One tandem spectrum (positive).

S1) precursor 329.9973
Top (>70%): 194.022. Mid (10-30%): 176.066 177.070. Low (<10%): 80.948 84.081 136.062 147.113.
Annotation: No formula scored well. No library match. Retention time: 0.3 min.

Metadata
Organism listed for the study: Bacteria
Mass spectrometer: Q Exactive
Preparation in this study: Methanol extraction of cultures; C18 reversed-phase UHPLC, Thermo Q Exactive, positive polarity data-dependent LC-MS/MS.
Strain: JB182
Data set: Cheese culture extracts 20190516
